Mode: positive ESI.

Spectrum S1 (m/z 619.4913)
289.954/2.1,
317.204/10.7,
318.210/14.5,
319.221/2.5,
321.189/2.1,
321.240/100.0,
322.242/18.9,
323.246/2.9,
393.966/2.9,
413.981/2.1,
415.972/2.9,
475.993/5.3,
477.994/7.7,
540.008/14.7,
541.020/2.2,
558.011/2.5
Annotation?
Best ion formula, uncertain: C36H68NaO6+. A better scan would help confirm this. tR 6.9 min.

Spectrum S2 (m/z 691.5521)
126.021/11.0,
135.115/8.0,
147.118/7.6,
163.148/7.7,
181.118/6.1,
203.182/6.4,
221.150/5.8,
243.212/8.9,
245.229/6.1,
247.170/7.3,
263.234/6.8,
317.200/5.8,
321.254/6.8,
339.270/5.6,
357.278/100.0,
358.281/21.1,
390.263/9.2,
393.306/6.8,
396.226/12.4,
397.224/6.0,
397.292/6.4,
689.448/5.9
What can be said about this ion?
By mass alone: 163.148 C12H19+, 147.118 C11H15+. tR 6.9 min.

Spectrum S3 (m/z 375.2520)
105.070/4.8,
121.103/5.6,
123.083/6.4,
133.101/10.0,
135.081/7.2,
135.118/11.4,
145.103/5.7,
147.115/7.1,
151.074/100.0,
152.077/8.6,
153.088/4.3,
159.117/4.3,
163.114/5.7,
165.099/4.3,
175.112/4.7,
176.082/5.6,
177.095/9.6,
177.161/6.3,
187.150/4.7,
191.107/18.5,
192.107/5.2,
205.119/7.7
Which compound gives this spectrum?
The ion is C23H35O4+. A better scan would help confirm this. tR 7.0 min.

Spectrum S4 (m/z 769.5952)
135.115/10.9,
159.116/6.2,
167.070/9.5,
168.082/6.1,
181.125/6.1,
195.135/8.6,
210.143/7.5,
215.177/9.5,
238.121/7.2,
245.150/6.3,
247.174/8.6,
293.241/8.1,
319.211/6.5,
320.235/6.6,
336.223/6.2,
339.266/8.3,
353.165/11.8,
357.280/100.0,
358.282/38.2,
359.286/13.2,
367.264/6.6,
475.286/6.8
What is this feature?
By mass alone: 159.116 C12H15+. tR 7.2 min.

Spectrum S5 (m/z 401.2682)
93.068/6.8,
95.085/6.9 C7H11+,
105.068/5.4,
107.086/11.1 C8H11+,
109.102/4.8,
121.103/7.6,
133.104/11.3,
135.117/11.9 C10H15+,
145.101/5.3 C11H13+,
149.133/14.0 C11H17+,
151.076/100.0 C9H11O2+,
152.078/10.4,
159.117/6.1 C12H15+,
161.133/8.5 C12H17+,
163.112/5.3 C11H15O+,
177.090/5.6 C11H13O2+,
177.125/6.2,
187.142/4.8,
189.090/7.0 C12H13O2+,
191.105/21.0 C12H15O2+,
205.118/7.3,
205.161/4.9
What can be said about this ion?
Best ion formula, uncertain: C25H37O4+. tR 7.3 min.
Structure candidates for C25H36O4 [M+H]+, most likely first: 11'-carboxy-gamma-tocotrienol, CC(=CCCC1(C)CCc2cc(O)c(C)c(C)c2O1)CCC=C(C)CCC(=O)O (0.54); something else (0.46)

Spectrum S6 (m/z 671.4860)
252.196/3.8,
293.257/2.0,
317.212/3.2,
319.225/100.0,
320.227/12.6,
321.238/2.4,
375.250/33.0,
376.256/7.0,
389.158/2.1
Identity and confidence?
Best ion formula, uncertain: C39H68NaO7+. tR 7.3 min.

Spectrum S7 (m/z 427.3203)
95.088/6.6,
123.047/4.7,
123.073/5.8,
124.086/5.8,
133.104/5.2,
135.085/5.0,
147.130/5.1,
151.049/5.9,
151.076/100.0 C9H11O2+,
155.088/4.6,
159.115/5.6,
165.089/10.4,
173.130/8.0,
175.111/6.3 C12H15O+,
177.092/9.3,
191.106/21.0 C12H15O2+,
192.105/9.5,
217.123/5.1 C14H17O2+,
223.105/5.5,
231.066/5.3,
313.283/4.6,
341.173/4.7
Which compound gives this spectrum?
Best ion formula, uncertain: C28H43O3+. Class: Prenol lipids. tR 7.3 min.
Structure candidates for C28H42O3 [M+H]+, most likely first: 13'-Hydroxy-gamma-tocotrienol, CC(=CCCC(C)=CCCC(C)=CCCC1(C)CCc2cc(O)c(C)c(C)c2O1)CO (0.13); something else (0.87)

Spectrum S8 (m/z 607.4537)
87.047/1.8,
137.087/1.6,
137.101/1.8,
151.076/1.7,
165.090/1.8,
217.082/2.2,
229.209/1.6,
254.056/1.7,
293.167/1.6,
293.212/12.2 C18H29O3+,
305.202/2.1,
322.250/1.8,
337.145/2.1,
337.235/60.9 C18H34NaO4+,
338.177/1.6,
338.240/8.5,
339.235/2.4,
344.213/1.5,
369.079/1.7,
393.204/1.6,
513.247/1.7,
607.457/100.0 C34H64NaO7+ (precursor)
What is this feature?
Best ion formula, uncertain: C34H64NaO7+. tR 7.6 min.

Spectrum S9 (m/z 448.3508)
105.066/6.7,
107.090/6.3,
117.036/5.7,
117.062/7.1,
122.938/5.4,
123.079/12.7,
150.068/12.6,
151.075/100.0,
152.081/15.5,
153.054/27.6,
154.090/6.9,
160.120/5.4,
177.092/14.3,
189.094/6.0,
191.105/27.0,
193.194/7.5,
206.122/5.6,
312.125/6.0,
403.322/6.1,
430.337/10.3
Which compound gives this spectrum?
Candidate ion formulas, none certain: C26H46N3O3+ 0.26. tR 7.9 min.

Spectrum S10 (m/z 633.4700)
319.226/11.9 C20H31O3+,
320.235/2.4,
337.235/100.0,
338.240/20.0,
633.468/14.7 C36H66NaO7+ (precursor)
Annotation?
C36H66NaO7+; most likely C36H66O7 as [M+Na]+. No structure assigned. tR 8.0 min.
Structure candidates for C36H66O7 [M+Na]+, most likely first: CCCCCC=CCC(O)C(O)CCCCCCCC(=O)OC(CCCCCCCC(=O)O)C(O)CC=CCCCCC (in silico) (0.06); CCCCCC=CCC(O)C(O)CCCCCCCC(=O)OC(CC=CCCCCC)C(O)CCCCCCCC(=O)O (in silico) (0.03); CCCCCCC(O)CC=CCCCCCCC(O)C(=O)OC(CCCCCCC=CCC(O)CCCCCC)C(=O)O (in silico) (0.03); something else (0.88)

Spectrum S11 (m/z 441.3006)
81.069/6.4 C6H9+,
93.069/14.6 C7H9+,
105.070/8.3 C8H9+,
107.083/7.5,
109.096/5.3,
121.102/5.6,
133.100/8.0,
135.079/9.2 C9H11O+,
135.118/11.0,
147.077/5.9,
147.118/8.5,
150.065/6.3,
151.076/100.0 C9H11O2+,
152.083/21.0 C9H12O2+•,
175.073/7.9,
177.090/22.4 C11H13O2+,
178.088/7.1,
188.081/5.4,
189.088/17.7,
191.109/30.1,
206.122/6.7,
237.182/7.3
What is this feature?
Best ion formula, uncertain: C28H41O4+. tR 8.0 min.
Structure candidates for C28H40O4 [M+H]+, most likely first: 13'-carboxy-gamma-tocotrienol, CC(=CCCC(C)=CCCC1(C)CCc2cc(O)c(C)c(C)c2O1)CCC=C(C)C(=O)O (0.15); CC(=CCCC(C)=CCCC1(C)CCc2c(C)c(O)cc(C)c2O1)CCC=C(C)C(=O)O (0.10); something else (0.75)

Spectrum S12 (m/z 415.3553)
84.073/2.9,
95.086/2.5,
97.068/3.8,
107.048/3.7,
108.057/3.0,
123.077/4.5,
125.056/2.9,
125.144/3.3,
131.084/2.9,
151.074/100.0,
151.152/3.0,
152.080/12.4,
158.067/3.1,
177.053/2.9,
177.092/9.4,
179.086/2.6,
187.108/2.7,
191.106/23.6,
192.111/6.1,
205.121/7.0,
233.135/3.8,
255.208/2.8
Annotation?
Candidate ion formulas, none certain: C28H47O2+ 0.31. tR 8.9 min.

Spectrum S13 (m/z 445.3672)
107.087/7.6,
111.079/5.4,
119.088/5.5,
136.087/6.1,
137.093/8.8,
149.094/14.7,
151.073/7.0,
160.084/6.1,
163.110/12.5,
164.081/19.1,
165.091/100.0 C10H13O2+,
166.095/10.9,
176.084/7.3,
177.094/12.3,
179.108/7.1,
189.088/6.1,
191.109/9.9,
203.109/11.3,
205.122/20.9 C13H17O2+,
219.140/7.2,
231.136/15.2 C15H19O2+,
261.185/5.4 C17H25O2+
What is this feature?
Best ion formula, uncertain: C29H49O3+. Class: Prenol lipids. tR 9.2 min.
Structure candidates for C29H48O3 [M+H]+, most likely first: Cc1c(C)c2c(c(C)c1O)CC(=O)C(C)(CCCC(C)CCCC(C)CCCC(C)C)O2 (0.07); Cc1c(C)c2c(c(C)c1O)CCC(C)(CCCC(C)CCCC(C)CCCC1(C)CO1)O2 (in silico) (0.06); Cc1c(C)c2c(c(C)c1O)CCC(C)(CCCC(C)CCCC(C)CCCC(C)C=O)O2 (in silico) (0.05); something else (0.82)

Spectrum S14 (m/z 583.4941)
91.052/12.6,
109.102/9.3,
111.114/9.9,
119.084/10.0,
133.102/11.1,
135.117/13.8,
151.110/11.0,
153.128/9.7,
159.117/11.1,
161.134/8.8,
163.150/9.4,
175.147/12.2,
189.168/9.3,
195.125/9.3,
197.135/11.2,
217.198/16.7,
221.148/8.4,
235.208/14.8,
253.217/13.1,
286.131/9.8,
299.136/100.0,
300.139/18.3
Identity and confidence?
By mass alone: 159.117 C12H15+, 153.128 C10H17O+, 135.117 C10H15+. tR 9.4 min.

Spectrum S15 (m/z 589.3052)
157.106/6.6,
159.097/5.3,
176.167/5.6,
184.891/5.3,
214.104/7.0 C5H16N3O6+,
273.118/4.9 C10H17N4O5+,
287.262/4.4,
288.112/5.3 C18H14N3O+,
288.159/4.9 C17H22NO3+,
299.142/32.0 C22H19O+,
301.156/100.0 C17H21N2O3+,
302.158/40.6,
549.280/5.1
What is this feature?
C33H41N4O6+; most likely C33H40N4O6 as [M+H]+. No structure assigned. tR 9.4 min.
Structure candidates for C33H40N4O6 [M+H]+, most likely first: CCC1=C(C)C(=Cc2[nH]c(Cc3[nH]c(C=C4NC(=O)C(CC)=C4C)c(C)c3CCC(=O)O)c(CCC(=O)O)c2C)NC1=O (0.25); CCC1=C(C)C(=Cc2[nH]c(Cc3[nH]c(C=C4NC(=O)C(C)=C4CC)c(C)c3CCC(=O)O)c(CCC(=O)O)c2C)NC1=O (0.20); CCC1=C(C)C(=O)N=C1Cc1[nH]c(Cc2[nH]c(CC3=NC(=O)C(C)=C3CC)c(C)c2CCC(=O)O)c(CCC(=O)O)c1C (0.06); CCC1=C(C)C(=O)NC1=Cc1[nH]c(Cc2[nH]c(CC3=NC(=O)C(C)=C3CC)c(CCC(=O)O)c2C)c(C)c1CCC(=O)O (0.04); something else (0.45)

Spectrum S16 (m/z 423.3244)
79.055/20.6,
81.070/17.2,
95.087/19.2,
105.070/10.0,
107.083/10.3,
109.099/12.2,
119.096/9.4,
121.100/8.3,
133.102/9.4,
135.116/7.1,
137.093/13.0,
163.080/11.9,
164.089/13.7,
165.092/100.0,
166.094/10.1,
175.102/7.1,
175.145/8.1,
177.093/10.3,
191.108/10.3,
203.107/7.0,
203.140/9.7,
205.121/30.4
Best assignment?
C29H43O2+; most likely C29H42O2 as [M+H]+. No structure assigned. tR 9.8 min.

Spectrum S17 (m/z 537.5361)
256.269/3.8,
281.297/17.1,
282.279/100.0 C18H36NO+,
283.281/22.1,
299.309/8.7,
492.231/4.3
Best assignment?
[M+H]+ of C34H68N2O2; a weak lead is N-[2-(hexadecanoylamino)ethyl]hexadecanamide, CCCCCCCCCCCCCCCC(=O)NCCNC(=O)CCCCCCCCCCCCCCC or something close to it. A better scan would help confirm this. tR 10.1 min.
Structure candidates for C34H68N2O2 [M+H]+, most likely first: N-[2-(hexadecanoylamino)ethyl]hexadecanamide, CCCCCCCCCCCCCCCC(=O)NCCNC(=O)CCCCCCCCCCCCCCC (0.61); something else (0.39)

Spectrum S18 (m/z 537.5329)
137.061/2.6,
254.254/6.9,
281.294/19.9 C18H37N2+,
282.231/5.2,
282.279/100.0 C18H36NO+,
283.276/22.0,
284.217/2.6,
284.283/2.4,
290.806/2.5,
299.305/12.0 C18H39N2O+,
300.308/4.7,
426.802/3.0,
470.357/2.5
Identity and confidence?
[M+H]+ of C34H68N2O2; a weak lead is N-[2-(hexadecanoylamino)ethyl]hexadecanamide, CCCCCCCCCCCCCCCC(=O)NCCNC(=O)CCCCCCCCCCCCCCC or something close to it. tR 10.1 min.
Structure candidates for C34H68N2O2 [M+H]+, most likely first: N-[2-(hexadecanoylamino)ethyl]hexadecanamide, CCCCCCCCCCCCCCCC(=O)NCCNC(=O)CCCCCCCCCCCCCCC (0.67); something else (0.33)

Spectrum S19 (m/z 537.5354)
281.296/17.6 C18H37N2+,
282.229/2.5,
282.278/100.0 C18H36NO+,
283.281/15.1,
299.305/10.0 C18H39N2O+
Best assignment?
[M+H]+ of C34H68N2O2; a weak lead is N-[2-(hexadecanoylamino)ethyl]hexadecanamide, CCCCCCCCCCCCCCCC(=O)NCCNC(=O)CCCCCCCCCCCCCCC or something close to it. tR 10.2 min.
Structure candidates for C34H68N2O2 [M+H]+, most likely first: N-[2-(hexadecanoylamino)ethyl]hexadecanamide, CCCCCCCCCCCCCCCC(=O)NCCNC(=O)CCCCCCCCCCCCCCC (0.68); something else (0.32)

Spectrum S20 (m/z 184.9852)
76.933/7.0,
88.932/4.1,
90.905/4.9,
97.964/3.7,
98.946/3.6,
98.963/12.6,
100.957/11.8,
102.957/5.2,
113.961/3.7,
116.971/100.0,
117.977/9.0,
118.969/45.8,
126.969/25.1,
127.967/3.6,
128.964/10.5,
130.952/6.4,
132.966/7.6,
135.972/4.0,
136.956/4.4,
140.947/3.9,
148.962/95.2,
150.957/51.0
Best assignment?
Likely inorganic or metal-containing ion. tR 13.6 min.

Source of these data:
Sample origin: Mus musculus
MS platform: maXis
Preparation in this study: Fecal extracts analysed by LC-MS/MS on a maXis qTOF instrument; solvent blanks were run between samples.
Sample metadata: method: maXis qTOF, LC-MS/MS; time: before antibiotics; material: feces; treatment: antibiotics (ampicillin, vancomycin, neomycin, metronidazole) and bile acid gavage
Study: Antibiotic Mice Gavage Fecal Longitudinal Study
